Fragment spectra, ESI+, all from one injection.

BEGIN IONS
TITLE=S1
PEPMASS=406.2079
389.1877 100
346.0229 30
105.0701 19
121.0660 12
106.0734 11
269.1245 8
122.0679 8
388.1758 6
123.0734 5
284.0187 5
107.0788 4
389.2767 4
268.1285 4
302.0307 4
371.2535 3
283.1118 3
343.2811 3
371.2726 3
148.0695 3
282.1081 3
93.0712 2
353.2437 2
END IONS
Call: By mass alone: 121.0660 C8H9O+, 105.0701 C8H9+. RT 35 s.

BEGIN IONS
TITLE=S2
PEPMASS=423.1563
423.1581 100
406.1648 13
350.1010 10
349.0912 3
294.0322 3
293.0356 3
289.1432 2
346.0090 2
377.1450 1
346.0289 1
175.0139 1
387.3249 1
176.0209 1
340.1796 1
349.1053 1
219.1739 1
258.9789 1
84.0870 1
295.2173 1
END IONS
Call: Ion formula C23H28KO5+; adduct and structure open. This ion alone may not settle the call. RT 53 s.

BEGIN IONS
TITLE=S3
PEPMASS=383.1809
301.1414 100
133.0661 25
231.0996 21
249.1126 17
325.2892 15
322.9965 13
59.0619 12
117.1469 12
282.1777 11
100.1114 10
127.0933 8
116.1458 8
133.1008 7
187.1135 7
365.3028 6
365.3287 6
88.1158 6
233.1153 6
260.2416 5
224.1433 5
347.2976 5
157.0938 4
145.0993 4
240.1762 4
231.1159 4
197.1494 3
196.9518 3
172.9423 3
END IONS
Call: By mass alone: 133.1008 C10H13+, 100.1114 C6H14N+. RT 66 s.

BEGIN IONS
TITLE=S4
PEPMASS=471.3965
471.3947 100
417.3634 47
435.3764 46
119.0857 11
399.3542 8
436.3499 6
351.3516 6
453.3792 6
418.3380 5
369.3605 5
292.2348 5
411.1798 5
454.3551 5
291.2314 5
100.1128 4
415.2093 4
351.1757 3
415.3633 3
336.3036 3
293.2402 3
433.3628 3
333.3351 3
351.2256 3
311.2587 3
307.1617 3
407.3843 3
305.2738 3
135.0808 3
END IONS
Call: Mass differences fit 2 H2O to 435.3764. By mass alone: 119.0857 C9H11+, 100.1128 C6H14N+. Formula candidates: C28H56O3P+ (score 0.10, explains 47%). RT 89 s.

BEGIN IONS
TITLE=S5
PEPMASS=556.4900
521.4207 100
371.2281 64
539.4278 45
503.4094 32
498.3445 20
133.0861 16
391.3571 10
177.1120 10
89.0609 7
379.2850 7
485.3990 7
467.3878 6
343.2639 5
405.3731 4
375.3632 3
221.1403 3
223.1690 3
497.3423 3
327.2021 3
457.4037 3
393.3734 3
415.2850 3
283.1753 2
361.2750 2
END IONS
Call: Tentative composition C33H66NO5+. The call may need more than this one scan. Some main peaks are unassigned, so the spectrum may be mixed. RT 90 s.

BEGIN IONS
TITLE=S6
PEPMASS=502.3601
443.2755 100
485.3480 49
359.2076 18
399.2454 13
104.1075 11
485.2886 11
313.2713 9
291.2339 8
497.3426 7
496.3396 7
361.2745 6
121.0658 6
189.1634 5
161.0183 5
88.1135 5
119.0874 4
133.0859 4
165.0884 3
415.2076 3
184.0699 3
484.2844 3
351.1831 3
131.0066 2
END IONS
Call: By mass alone: 121.0658 C8H9O+, 104.1075 C5H14NO+. RT 91 s.

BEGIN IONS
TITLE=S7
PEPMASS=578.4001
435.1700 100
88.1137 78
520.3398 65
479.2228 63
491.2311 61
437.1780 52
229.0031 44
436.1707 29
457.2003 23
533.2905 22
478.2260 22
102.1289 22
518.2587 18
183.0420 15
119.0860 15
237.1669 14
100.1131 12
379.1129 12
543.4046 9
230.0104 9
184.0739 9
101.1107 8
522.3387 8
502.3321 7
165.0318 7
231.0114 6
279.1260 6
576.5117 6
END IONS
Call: By mass alone: 119.0860 C9H11+, 102.1289 C6H16N+, 100.1131 C6H14N+. RT 102 s.

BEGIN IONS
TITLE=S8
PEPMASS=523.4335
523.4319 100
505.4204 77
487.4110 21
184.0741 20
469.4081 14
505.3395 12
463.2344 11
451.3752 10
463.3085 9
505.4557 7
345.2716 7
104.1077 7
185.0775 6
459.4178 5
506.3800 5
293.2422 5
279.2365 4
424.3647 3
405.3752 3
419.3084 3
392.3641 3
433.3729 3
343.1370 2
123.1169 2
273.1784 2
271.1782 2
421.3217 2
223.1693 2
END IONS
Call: Tentative composition C32H59O5+. This scan alone may not settle the call. RT 130 s.

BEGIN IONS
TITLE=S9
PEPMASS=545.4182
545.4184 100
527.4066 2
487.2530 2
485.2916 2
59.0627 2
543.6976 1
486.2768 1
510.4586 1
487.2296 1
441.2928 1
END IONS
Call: Tentative composition C32H58NaO5+. This ion alone may not settle the call. RT 132 s.

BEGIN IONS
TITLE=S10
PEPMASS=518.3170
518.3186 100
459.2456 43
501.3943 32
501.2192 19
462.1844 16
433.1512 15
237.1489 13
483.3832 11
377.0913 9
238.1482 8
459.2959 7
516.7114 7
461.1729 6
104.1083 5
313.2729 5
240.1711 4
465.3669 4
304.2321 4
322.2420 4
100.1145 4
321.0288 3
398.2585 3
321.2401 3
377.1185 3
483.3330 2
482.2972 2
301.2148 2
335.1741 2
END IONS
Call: Mass differences fit C3H9N to 459.2456. By mass alone: 104.1083 C5H14NO+. RT 134 s.

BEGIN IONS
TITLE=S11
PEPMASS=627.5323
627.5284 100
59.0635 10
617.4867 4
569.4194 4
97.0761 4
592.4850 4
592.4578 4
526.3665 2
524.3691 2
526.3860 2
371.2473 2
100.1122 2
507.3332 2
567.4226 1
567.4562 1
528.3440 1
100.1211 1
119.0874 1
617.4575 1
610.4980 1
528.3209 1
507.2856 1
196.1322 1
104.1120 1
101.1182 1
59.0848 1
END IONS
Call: By mass alone: 100.1122 C6H14N+, 97.0761 C5H9N2+, 59.0848 C4H11+. RT 135 s.

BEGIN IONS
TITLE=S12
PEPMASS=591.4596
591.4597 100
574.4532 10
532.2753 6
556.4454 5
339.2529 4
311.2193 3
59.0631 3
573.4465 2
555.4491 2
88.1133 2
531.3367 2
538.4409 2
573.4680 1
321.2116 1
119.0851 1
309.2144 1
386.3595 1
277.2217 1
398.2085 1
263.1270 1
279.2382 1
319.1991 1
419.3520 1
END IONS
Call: By mass alone: 119.0851 C9H11+, 88.1133 C5H14N+. RT 150 s.

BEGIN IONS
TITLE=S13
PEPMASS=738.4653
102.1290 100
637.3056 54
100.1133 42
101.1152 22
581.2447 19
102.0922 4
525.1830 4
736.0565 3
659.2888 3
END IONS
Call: By mass alone: 102.1290 C6H16N+, 100.1133 C6H14N+. RT 158 s.

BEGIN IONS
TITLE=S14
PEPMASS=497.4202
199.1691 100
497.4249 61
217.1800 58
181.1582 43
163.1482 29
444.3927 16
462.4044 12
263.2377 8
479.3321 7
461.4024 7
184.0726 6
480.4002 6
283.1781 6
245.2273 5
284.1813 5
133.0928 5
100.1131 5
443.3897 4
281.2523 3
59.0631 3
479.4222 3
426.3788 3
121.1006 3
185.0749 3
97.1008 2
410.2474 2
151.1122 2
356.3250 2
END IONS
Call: Formula candidates: C30H57O5+ (score 0.74, explains 61%). If right, neutral C30H56O5, [M+H]+. Assuming C30H57O5+: assigned ions: 461.4024 C30H53O3+, 443.3897 C30H51O2+, 263.2377 C18H31O+, 245.2273 C18H29+, 217.1800 C12H25O3+, 199.1691 C12H23O2+, 181.1582 C12H21O+, 163.1482 C12H19+. RT 168 s.

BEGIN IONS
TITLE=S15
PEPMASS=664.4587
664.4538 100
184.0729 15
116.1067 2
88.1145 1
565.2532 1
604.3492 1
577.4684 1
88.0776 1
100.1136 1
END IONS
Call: Tentative composition C34H67NO9P+. This scan alone may not settle the call. Confidence 0.69. RT 175 s.
Peak formulas, by exact mass: 116.1067: C6H14NO+ | 184.0729: C5H15NO4P+ | 664.4538: C34H67NO9P+ precursor

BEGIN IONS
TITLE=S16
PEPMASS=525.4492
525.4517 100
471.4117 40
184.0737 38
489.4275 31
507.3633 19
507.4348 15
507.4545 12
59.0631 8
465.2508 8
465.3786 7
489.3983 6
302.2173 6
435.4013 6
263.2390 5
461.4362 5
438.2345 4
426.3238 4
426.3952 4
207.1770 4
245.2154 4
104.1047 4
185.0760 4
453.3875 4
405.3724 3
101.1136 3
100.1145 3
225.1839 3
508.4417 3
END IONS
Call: Mass differences fit 2 H2O to 489.4275, CH2O2 + H2O to 461.4362. RT 178 s.

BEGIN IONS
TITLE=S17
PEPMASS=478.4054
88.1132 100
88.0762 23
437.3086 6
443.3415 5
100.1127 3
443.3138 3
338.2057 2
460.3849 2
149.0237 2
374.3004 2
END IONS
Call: Formula candidates: C33H52NO+ (score 0.64, explains 47%). If right, neutral C33H51NO, [M+H]+. Assuming C33H52NO+: fragment formulas: 88.1132 C5H14N+, 88.0762 C4H10NO+. RT 186 s.

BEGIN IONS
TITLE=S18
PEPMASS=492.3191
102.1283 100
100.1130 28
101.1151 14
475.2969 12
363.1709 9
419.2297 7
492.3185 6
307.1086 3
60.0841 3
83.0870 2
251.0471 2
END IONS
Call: By mass alone: 102.1283 C6H16N+, 100.1130 C6H14N+. RT 214 s.

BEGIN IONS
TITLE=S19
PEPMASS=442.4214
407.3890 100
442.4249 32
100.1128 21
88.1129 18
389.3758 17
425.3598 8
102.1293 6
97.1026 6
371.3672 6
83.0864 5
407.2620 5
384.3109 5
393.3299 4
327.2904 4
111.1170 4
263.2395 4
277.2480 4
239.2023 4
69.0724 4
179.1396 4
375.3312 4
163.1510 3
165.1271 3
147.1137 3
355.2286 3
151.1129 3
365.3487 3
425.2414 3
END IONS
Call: By mass alone: 100.1128 C6H14N+, 88.1129 C5H14N+, 83.0864 C6H11+. RT 231 s.

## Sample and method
Organism: Homo sapiens
Sample metadata: treatment: peak exercise; clinical group: healthy control; method: reversed-phase LC-MS, positive mode, QTOF; material: plasma
Title: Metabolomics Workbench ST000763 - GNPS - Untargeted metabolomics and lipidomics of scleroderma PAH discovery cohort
